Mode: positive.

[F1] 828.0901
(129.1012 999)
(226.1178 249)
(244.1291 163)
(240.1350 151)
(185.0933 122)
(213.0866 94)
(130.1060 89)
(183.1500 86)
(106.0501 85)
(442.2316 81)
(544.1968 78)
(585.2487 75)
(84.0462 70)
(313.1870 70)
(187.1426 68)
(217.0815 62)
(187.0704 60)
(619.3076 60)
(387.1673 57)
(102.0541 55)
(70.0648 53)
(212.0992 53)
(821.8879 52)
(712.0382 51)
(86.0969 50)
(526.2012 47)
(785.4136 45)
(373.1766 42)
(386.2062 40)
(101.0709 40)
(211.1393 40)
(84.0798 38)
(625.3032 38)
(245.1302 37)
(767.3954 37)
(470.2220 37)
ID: By mass alone: 102.0541 C4H8NO2+, 70.0648 C4H8N+. RT = 3.1 min

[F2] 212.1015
(109.0751 999) (C6H9N2+ loss of C3H5NO3)
(96.0679 537)
(95.0601 339) (C5H7N2+ from *Cc1cncn1C)
(153.0649 324) (C7H9N2O2+ from *C(Cc1cncn1C)C(=O)O)
(124.0862 113) (C6H10N3+ loss of C3H4O3)
(126.1020 90) (C6H12N3+ loss of C3H2O3)
(135.0536 87) (C7H7N2O+ loss of C2H7NO2)
(97.0743 87) (C5H9N2+ from *Cc1cncn1C)
(158.9712 76)
(212.1011 75) (C9H14N3O3+ (precursor))
(170.0913 72) (C7H12N3O2+ loss of C2H2O)
(107.0598 67) (C6H7N2+ loss of C3H7NO3)
(110.0756 60)
(176.9810 60)
(125.0690 56) (C6H9N2O+ loss of C3H5NO2)
(166.0963 51) (C8H12N3O+ loss of CH2O2)
(168.1128 40) (C8H14N3O+ loss of CO2)
(81.0440 31)
(140.9605 30)
ID: Likely N-Acetyl-3-methylhistidine, CC(=O)NC(Cc1cncn1C)C(=O)O (C9H13N3O3, [M+H]+). Class: Carboxylic acids and derivatives. (p = 0.78). RT = 0.2 min.
Chance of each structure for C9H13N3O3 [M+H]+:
  0.78 N-Acetyl-3-methylhistidine, CC(=O)NC(Cc1cncn1C)C(=O)O
  0.03 N-Acetyl-1-methyl-histidine, CC(=O)NC(Cc1cn(C)cn1)C(=O)O
  0.19 other

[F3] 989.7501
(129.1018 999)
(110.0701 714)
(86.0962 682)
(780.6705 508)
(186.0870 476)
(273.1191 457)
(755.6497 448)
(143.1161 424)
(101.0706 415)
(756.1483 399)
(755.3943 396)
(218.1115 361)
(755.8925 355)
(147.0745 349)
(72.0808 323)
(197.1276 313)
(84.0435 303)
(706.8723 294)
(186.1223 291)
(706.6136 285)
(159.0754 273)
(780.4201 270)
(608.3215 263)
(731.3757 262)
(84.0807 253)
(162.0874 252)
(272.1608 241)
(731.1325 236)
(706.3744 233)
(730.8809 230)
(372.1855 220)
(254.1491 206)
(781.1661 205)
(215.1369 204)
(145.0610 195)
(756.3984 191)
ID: By mass alone: 147.0745 C5H11N2O3+, 101.0706 C4H9N2O+, 86.0962 C5H12N+, 84.0807 C5H10N+, 72.0808 C4H10N+. Often a marker: 86.0962 (leucine or isoleucine immonium), 84.0807 (lysine or pipecolate immonium); isomers are possible. RT = 3.8 min

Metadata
Organism: Rattus sp.
Instrument: maXis
Preparation in this study: C18 reversed-phase UHPLC with Bruker maXis Impact, positive polarity LC-MS/MS.
Sample metadata: material: pelvic floor muscle
Project: Rat Pelvic Floor Muscles Test Dataset Upload 2
Tags: rat, pelvic floor muscles, pregnancy
MassIVE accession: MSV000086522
